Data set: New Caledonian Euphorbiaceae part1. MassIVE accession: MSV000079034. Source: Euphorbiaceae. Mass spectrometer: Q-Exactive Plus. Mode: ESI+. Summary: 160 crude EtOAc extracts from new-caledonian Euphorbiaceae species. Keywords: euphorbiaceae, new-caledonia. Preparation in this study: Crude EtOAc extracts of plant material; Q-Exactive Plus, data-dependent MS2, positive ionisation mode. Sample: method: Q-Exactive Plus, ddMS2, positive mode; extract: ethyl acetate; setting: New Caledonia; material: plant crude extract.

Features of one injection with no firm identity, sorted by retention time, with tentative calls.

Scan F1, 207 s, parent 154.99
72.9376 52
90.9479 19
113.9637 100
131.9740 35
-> Reads as inorganic or metal-containing ion.

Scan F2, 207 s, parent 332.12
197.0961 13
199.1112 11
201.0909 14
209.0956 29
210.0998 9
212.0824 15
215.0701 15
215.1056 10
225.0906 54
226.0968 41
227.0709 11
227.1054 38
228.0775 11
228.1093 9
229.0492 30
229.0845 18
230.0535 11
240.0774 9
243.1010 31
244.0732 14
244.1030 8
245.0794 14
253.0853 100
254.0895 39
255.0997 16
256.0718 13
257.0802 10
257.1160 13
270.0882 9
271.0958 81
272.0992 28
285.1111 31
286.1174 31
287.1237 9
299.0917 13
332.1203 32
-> Best ion formula, uncertain: C18H19O6+. What was isolated is the M+1 isotope of that ion.

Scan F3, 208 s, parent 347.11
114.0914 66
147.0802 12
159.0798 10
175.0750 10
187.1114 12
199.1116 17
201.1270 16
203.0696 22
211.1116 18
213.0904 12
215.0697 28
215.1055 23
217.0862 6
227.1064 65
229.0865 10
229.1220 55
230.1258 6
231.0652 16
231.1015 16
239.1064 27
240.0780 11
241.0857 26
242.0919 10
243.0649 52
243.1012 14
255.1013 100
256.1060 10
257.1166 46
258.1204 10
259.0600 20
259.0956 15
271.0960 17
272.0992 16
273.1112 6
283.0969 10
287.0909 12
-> Unassigned.

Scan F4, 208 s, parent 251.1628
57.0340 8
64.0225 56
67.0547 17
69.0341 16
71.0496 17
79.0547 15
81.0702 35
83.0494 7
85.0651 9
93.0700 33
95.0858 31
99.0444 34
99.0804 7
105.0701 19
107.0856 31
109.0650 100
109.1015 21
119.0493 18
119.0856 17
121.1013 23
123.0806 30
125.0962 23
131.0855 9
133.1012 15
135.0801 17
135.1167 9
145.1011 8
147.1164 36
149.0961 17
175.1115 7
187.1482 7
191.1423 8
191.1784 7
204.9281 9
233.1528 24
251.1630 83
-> Low-mass fragments fit 147.1164 C11H15+, 145.1011 C11H13+, 135.1167 C10H15+, 133.1012 C10H13+, 131.0855 C10H11+, 121.1013 C9H13+, 119.0856 C9H11+, 109.1015 C8H13+, 107.0856 C8H11+, 105.0701 C8H9+, 99.0444 C5H7O2+, 95.0858 C7H11+, 93.0700 C7H9+, 85.0651 C5H9O+, 81.0702 C6H9+, 79.0547 C6H7+, 71.0496 C4H7O+, 69.0341 C4H5O+, 67.0547 C5H7+, 57.0340 C3H5O+.

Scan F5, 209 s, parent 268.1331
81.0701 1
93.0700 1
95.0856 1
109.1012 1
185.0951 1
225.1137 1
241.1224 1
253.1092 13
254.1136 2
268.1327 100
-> Low-mass fragments fit 109.1012 C8H13+, 95.0856 C7H11+, 93.0700 C7H9+, 81.0701 C6H9+.

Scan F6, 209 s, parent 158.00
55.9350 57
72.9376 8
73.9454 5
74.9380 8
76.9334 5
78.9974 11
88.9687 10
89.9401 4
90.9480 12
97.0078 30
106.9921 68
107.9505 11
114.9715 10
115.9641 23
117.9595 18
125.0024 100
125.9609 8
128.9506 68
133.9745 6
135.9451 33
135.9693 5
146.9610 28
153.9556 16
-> Reads as inorganic or metal-containing ion.

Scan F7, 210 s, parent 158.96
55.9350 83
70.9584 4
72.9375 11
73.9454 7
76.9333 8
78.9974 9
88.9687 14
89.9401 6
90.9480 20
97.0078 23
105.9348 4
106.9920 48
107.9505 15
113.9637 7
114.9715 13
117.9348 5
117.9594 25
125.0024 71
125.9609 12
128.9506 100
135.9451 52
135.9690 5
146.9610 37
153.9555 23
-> Reads as inorganic or metal-containing ion.

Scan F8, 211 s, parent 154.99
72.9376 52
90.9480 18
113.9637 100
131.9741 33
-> Reads as inorganic or metal-containing ion.

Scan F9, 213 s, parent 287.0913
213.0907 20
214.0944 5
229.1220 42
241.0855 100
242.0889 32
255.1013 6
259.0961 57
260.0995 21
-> Unknown.

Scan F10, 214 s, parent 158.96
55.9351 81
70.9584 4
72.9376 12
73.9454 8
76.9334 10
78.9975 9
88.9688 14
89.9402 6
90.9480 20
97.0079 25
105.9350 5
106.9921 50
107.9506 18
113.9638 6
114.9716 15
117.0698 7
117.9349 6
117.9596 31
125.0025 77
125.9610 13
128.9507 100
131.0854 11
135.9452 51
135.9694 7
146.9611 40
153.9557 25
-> Reads as inorganic or metal-containing ion.

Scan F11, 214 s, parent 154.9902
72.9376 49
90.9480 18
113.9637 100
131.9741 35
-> Reads as inorganic or metal-containing ion.

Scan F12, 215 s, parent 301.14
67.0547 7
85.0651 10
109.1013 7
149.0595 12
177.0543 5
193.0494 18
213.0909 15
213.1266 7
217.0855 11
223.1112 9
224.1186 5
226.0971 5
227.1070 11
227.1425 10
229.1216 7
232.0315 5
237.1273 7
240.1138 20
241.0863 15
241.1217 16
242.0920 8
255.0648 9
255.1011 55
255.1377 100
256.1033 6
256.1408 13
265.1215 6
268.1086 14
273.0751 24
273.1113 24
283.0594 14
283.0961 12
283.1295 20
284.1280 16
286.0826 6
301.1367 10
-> Low-mass fragments fit 109.1013 C8H13+, 85.0651 C5H9O+, 67.0547 C5H7+.

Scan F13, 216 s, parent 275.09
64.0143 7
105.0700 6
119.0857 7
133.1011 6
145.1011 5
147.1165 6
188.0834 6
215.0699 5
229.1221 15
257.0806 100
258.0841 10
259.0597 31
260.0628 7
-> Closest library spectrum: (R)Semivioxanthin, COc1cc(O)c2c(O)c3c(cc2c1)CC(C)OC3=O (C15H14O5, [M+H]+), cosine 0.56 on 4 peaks; too weak to name it. Low-mass fragments fit 147.1165 C11H15+, 133.1011 C10H13+, 119.0857 C9H11+, 105.0700 C8H9+.

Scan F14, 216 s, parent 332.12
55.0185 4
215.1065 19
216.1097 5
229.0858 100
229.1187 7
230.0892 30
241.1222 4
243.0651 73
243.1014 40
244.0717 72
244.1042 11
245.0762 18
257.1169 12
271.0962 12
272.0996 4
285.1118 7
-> Best ion formula, uncertain: C18H19O6+. What was isolated is the M+1 isotope of that ion.

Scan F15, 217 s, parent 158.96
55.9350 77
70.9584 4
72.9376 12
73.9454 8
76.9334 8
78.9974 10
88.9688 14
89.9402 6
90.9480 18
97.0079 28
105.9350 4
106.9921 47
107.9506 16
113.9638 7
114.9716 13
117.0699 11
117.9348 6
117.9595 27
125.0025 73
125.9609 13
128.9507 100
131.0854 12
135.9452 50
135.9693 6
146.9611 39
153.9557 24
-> Reads as inorganic or metal-containing ion.

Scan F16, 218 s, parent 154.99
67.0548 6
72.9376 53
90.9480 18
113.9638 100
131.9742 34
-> Reads as inorganic or metal-containing ion.
